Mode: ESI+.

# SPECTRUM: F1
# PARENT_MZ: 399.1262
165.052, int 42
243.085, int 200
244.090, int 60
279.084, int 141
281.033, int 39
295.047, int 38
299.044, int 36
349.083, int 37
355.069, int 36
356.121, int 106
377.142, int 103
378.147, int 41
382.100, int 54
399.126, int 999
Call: [M+Na]+ of C17H20N4O6; best candidate, uncertain: Riboflavin, Cc1cc2nc3c(=O)[nH]c(=O)nc-3n(CC(O)C(O)C(O)CO)c2cc1C. Retention 2.7 min.

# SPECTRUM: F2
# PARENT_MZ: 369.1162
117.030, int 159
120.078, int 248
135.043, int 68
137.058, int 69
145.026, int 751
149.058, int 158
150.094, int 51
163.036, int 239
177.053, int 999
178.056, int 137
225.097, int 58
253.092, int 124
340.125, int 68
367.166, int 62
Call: [M+H]+ of C17H20O9; best candidate, uncertain: 3-O-Feruloylquinic acid, COc1cc(C=CC(=O)OC2CC(O)(C(=O)O)CC(O)C2O)ccc1O. (p = 0.67). Retention 2.9 min.
Chance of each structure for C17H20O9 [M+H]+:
  3-O-Feruloylquinic acid, COc1cc(C=CC(=O)OC2CC(O)(C(=O)O)CC(O)C2O)ccc1O 0.67
  COc1ccc(C=CC(=O)OC2CC(O)(C(=O)O)CC(O)C2O)cc1O 0.08
  4-Feruloylquinic acid, COc1cc(C=CC(=O)OC2C(O)CC(O)(C(=O)O)CC2O)ccc1O 0.04
  none of these 0.21
Peak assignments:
  135.043 C8H7O2+
  137.058 C8H9O2+
  145.026 C9H5O2+
  149.058 C9H9O2+
  163.036 C9H7O3+
  177.053 C10H9O3+

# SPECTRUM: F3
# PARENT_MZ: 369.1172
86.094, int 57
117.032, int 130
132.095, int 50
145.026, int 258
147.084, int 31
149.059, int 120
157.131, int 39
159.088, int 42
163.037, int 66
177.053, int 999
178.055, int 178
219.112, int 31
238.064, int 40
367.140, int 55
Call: [M+H]+ of C17H20O9; best candidate, uncertain: 3-O-Feruloylquinic acid, COc1cc(C=CC(=O)OC2CC(O)(C(=O)O)CC(O)C2O)ccc1O. (p = 0.67). Retention 3.0 min.
Chance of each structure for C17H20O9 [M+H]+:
  3-O-Feruloylquinic acid, COc1cc(C=CC(=O)OC2CC(O)(C(=O)O)CC(O)C2O)ccc1O 0.67
  COc1ccc(C=CC(=O)OC2CC(O)(C(=O)O)CC(O)C2O)cc1O 0.08
  4-Feruloylquinic acid, COc1cc(C=CC(=O)OC2C(O)CC(O)(C(=O)O)CC2O)ccc1O 0.04
  none of these 0.21
Peak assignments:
  117.032 C8H5O+
  145.026 C9H5O2+
  149.059 C9H9O2+
  163.037 C9H7O3+
  177.053 C10H9O3+

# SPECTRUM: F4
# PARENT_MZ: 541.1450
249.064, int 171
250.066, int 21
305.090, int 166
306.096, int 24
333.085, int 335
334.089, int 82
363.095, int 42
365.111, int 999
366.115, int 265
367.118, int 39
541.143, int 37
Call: Mass differences fit C6H8O6 to 365.111. Ranked ion formulas (unconfirmed): C24H30O12P+, score 0.20. Retention 3.5 min.

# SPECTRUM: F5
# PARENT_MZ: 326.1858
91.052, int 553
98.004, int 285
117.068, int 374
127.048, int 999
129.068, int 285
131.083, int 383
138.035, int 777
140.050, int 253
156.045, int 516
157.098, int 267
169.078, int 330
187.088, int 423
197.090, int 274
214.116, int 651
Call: Unassigned. Retention 3.6 min.

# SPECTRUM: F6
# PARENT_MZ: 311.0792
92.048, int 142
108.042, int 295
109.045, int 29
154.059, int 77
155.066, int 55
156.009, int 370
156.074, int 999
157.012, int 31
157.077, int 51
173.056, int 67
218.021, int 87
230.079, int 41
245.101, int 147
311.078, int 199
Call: Likely Sulfadimethoxine, COc1cc(NS(=O)(=O)c2ccc(N)cc2)nc(OC)n1 (C12H14N4O4S, [M+H]+). (p = 0.79). Retention 3.8 min.
Chance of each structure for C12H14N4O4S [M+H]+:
  Sulfadimethoxine, COc1cc(NS(=O)(=O)c2ccc(N)cc2)nc(OC)n1 0.79
  sulphamoprine, COc1cc(OC)nc(NS(=O)(=O)c2ccc(N)cc2)n1 0.09
  Sulfadoxine, COc1ncnc(NS(=O)(=O)c2ccc(N)cc2)c1OC 0.05
  none of these 0.07
Peak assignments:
  92.048 C6H6N+
  154.059 C6H8N3O2+
  156.009 C6H6NO2S+
  156.074 C6H10N3O2+
  218.021 C6H8N3O4S+
  245.101 C12H13N4O2+
  311.078 C12H15N4O4S+ precursor

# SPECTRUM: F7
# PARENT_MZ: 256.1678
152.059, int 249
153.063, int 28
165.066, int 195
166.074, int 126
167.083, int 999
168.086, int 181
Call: Ranked ion formulas (unconfirmed): C17H22NO+, score 0.49. Retention 4.0 min.

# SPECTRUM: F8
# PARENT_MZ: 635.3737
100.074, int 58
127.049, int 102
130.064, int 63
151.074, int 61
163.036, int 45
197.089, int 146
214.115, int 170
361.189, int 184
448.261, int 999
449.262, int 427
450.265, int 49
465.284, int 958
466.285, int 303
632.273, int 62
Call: Likely CC(C)c1nc(CN(C)C(=O)NC(CCN2CCOCC2)C(=O)NC(CCC(N)Cc2ccccc2)Cc2ccccc2)cs1 (C35H50N6O3S, [M+H]+). (p = 0.75). Retention 4.2 min.
Chance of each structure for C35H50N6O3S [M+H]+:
  CC(C)c1nc(CN(C)C(=O)NC(CCN2CCOCC2)C(=O)NC(CCC(N)Cc2ccccc2)Cc2ccccc2)cs1 0.75
  none of these 0.25
Peak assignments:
  100.074 C5H10NO+ methylene-morpholinium
  127.049 C5H7N2O2+
  130.064 C9H8N+
  163.036 C9H7O3+
  197.089 C9H13N2O3+

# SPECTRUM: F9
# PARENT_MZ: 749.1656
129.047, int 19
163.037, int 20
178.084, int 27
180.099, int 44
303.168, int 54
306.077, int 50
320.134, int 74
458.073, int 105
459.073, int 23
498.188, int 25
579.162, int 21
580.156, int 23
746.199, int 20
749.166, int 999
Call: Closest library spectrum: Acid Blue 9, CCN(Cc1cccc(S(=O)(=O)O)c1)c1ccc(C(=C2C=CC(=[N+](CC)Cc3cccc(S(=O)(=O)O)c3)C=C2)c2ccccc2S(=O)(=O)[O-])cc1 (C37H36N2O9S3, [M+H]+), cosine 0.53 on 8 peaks; too weak to name it. Retention 4.2 min.

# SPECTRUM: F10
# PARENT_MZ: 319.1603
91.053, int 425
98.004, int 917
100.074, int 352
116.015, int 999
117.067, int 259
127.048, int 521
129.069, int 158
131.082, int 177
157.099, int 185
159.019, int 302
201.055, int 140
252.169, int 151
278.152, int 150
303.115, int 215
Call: Fragments with one fitting formula: 91.053 C7H7+. Retention 4.4 min.

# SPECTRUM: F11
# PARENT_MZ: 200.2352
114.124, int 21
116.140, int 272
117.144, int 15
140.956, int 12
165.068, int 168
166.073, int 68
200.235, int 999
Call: Best ion formula, uncertain: C13H30N+. This scan alone may not settle the call. Retention 4.6 min.

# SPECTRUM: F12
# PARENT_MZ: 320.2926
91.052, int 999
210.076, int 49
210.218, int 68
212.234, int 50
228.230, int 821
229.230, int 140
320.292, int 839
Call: Composition C21H38NO+; not identified further. This scan alone may not settle the call. Retention 4.6 min.

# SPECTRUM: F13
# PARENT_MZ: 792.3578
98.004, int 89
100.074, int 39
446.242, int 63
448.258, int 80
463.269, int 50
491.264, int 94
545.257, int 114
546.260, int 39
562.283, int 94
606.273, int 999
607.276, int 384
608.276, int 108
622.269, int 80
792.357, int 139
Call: [M+H]+ of C40H53N7O6S2; best candidate, uncertain: CN(Cc1csc(C(C)(C)O)n1)C(=O)NC(CCN1CCOCC1)C(=O)NC(CCC(Cc1ccccc1)NC(=O)OCc1cncs1)Cc1ccccc1. Likely class: Carboxylic acids and derivatives. (p = 0.60). Retention 4.7 min.
Chance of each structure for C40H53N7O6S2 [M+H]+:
  CN(Cc1csc(C(C)(C)O)n1)C(=O)NC(CCN1CCOCC1)C(=O)NC(CCC(Cc1ccccc1)NC(=O)OCc1cncs1)Cc1ccccc1 0.60
  CC(CO)c1nc(CN(C)C(=O)NC(CCN2CCOCC2)C(=O)NC(CCC(Cc2ccccc2)NC(=O)OCc2cncs2)Cc2ccccc2)cs1 (in silico) 0.04
  none of these 0.36
Peak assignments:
  98.004 C4H4NS+
  792.357 C40H54N7O6S2+ precursor

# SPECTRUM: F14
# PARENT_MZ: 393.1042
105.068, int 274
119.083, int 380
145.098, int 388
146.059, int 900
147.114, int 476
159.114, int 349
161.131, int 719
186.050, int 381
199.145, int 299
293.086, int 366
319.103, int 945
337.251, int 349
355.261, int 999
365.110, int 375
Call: Mass differences fit C2H2O3 to 319.103. Fragments with one fitting formula: 161.131 C12H17+. Retention 4.8 min.

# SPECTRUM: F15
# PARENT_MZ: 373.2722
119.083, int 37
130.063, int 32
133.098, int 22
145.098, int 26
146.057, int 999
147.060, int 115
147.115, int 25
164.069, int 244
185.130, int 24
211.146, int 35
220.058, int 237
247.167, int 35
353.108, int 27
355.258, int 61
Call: Best ion formula, uncertain: C24H37O3+. Much of the strong signal is not assigned to this ion. Retention 4.8 min.

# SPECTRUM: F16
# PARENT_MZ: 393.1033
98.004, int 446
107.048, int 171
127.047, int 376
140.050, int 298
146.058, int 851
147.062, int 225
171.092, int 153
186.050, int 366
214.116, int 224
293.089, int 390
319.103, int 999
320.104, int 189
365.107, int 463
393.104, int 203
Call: Mass differences fit CO to 365.107, C2H2O3 to 319.103. Retention 4.8 min.

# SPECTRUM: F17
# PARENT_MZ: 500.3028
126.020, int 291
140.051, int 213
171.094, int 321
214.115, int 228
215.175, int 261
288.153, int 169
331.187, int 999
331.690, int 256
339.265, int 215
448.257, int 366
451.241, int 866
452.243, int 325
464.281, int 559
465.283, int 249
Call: Best ion formula, uncertain: C26H46NO6S+. Retention 4.9 min.

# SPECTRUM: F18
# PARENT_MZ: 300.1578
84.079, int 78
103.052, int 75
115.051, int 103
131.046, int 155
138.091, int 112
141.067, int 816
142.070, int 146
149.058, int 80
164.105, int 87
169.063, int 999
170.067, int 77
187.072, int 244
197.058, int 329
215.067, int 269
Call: [M+H]+ of C18H21NO3; best candidate, uncertain: O=C(C=CC=CC=Cc1ccc(O)c(O)c1)N1CCCCC1. (p = 0.68). Retention 5.0 min.
Chance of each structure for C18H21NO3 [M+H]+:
  O=C(C=CC=CC=Cc1ccc(O)c(O)c1)N1CCCCC1 0.68
  none of these 0.32
Peak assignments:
  84.079 C5H10N+
  103.052 C8H7+
  138.091 C8H12NO+
  141.067 C11H9+
  149.058 C9H9O2+
  164.105 C10H14NO+
  169.063 C12H9O+
  197.058 C13H9O2+
  215.067 C13H11O3+

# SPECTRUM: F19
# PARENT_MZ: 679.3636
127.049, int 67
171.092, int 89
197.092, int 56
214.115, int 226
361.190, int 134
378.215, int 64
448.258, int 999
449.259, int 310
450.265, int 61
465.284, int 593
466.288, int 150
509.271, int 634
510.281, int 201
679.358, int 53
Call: Tentatively CC(C)c1nc(CN(C)C(=O)NC(CCN2CCOCC2)C(=O)NC(CCC(Cc2ccccc2)NC(=O)O)Cc2ccccc2)cs1 or a related isomer (C36H50N6O5S, [M+H]+). (p = 0.52). Retention 5.2 min.
Chance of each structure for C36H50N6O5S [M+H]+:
  CC(C)c1nc(CN(C)C(=O)NC(CCN2CCOCC2)C(=O)NC(CCC(Cc2ccccc2)NC(=O)O)Cc2ccccc2)cs1 0.39
  none of these 0.61
Peak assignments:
  127.049 C5H7N2O2+
  679.358 C36H51N6O5S+ precursor

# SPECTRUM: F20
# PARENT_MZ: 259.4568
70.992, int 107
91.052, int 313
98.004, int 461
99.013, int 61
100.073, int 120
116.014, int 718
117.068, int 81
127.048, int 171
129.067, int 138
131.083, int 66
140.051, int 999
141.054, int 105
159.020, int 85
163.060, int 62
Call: No confident match or formula. Retention 5.2 min.

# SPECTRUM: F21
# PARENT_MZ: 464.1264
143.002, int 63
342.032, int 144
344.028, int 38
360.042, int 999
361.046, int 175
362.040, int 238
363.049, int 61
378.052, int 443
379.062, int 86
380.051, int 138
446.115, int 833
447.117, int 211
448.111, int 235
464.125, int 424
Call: Tentatively COc1cc2c(cc1C(O)c1cccc(Cl)c1F)c(=O)c(C(=O)O)cn2C(CO)C(C)C or a related isomer (C23H23ClFNO6, [M+H]+). (p = 0.50). Retention 5.3 min.
Chance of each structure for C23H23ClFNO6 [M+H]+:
  COc1cc2c(cc1C(O)c1cccc(Cl)c1F)c(=O)c(C(=O)O)cn2C(CO)C(C)C 0.30
  COc1cc2c(cc1Cc1ccc(O)c(Cl)c1F)c(=O)c(C(=O)O)cn2C(CO)C(C)C 0.22
  COc1cc2c(cc1Cc1cccc(Cl)c1F)c(O)c(C(=O)O)c(=O)n2C(CO)C(C)C 0.04
  none of these 0.44
Peak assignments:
  360.042 C18H12ClFNO4+
  362.040 C17H13ClNO6+
  378.052 C18H14ClFNO5+
  446.115 C23H22ClFNO5+
  464.125 C23H24ClFNO6+ precursor

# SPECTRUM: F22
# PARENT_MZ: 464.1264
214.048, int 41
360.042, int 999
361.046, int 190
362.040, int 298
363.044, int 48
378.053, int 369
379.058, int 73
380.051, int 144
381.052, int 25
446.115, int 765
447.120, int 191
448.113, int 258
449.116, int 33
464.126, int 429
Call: Tentatively COc1cc2c(cc1C(O)c1cccc(Cl)c1F)c(=O)c(C(=O)O)cn2C(CO)C(C)C or a related isomer (C23H23ClFNO6, [M+H]+). (p = 0.50). Retention 5.4 min.
Chance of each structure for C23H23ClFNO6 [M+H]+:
  COc1cc2c(cc1C(O)c1cccc(Cl)c1F)c(=O)c(C(=O)O)cn2C(CO)C(C)C 0.30
  COc1cc2c(cc1Cc1ccc(O)c(Cl)c1F)c(=O)c(C(=O)O)cn2C(CO)C(C)C 0.22
  COc1cc2c(cc1Cc1cccc(Cl)c1F)c(O)c(C(=O)O)c(=O)n2C(CO)C(C)C 0.04
  none of these 0.44
Peak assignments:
  360.042 C18H12ClFNO4+
  362.040 C17H13ClNO6+
  378.053 C18H14ClFNO5+
  446.115 C23H22ClFNO5+
  464.126 C23H24ClFNO6+ precursor

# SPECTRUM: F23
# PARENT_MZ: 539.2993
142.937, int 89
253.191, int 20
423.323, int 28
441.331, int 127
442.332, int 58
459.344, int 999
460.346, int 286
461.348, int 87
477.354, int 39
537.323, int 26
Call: Likely formula C27H48O7S ([M+Na]+, ion C27H48NaO7S+). This ion alone may not settle the call. (p = 0.83). Retention 5.5 min.
Peak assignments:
  441.331 C27H46NaO3+
  459.344 C27H48NaO4+

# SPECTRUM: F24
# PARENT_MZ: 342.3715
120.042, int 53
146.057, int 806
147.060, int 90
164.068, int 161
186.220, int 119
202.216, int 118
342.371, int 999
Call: Composition C22H48NO+; not identified further. This scan alone may not settle the call. Retention 5.8 min.

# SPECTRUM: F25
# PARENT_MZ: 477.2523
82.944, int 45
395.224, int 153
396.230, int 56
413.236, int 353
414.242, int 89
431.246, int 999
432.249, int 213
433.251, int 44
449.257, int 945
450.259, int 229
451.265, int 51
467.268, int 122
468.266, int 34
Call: Mass differences fit CO to 449.257, CH2O2 to 431.246, CH2O2 + H2O to 413.236. Retention 5.9 min.

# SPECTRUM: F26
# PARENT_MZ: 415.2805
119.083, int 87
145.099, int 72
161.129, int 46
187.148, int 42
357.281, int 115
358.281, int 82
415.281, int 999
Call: Composition C24H40NaO4+; not identified further. (p = 1.00). Retention 5.9 min.
Peak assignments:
  145.099 C11H13+
  415.281 C24H40NaO4+ precursor

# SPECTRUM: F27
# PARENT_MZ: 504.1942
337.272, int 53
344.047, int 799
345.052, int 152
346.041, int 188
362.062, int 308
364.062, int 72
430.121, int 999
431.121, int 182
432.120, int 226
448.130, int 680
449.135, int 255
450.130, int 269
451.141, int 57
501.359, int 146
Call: Best ion formula, uncertain: C31H28FNNaO3+. This ion alone may not settle the call. Retention 6.4 min.

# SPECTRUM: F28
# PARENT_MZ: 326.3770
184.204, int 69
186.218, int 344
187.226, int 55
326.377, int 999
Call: Composition C22H48N+; not identified further. This scan alone may not settle the call. Retention 7.1 min.

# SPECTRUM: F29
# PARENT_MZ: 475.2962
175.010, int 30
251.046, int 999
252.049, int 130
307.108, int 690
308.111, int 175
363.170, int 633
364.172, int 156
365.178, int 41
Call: Likely formula C28H43O4P ([M+H]+, ion C28H44O4P+). Retention 7.8 min.

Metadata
Species: Homo sapiens
Mass spectrometer: maXis
Preparation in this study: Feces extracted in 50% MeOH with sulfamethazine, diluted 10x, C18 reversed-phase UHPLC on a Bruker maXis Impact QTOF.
Extract: 50% methanol
Clinical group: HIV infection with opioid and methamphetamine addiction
Treatment: no buffer
Material: feces
Method: C18 RP-UHPLC, Bruker maXis Impact
Project: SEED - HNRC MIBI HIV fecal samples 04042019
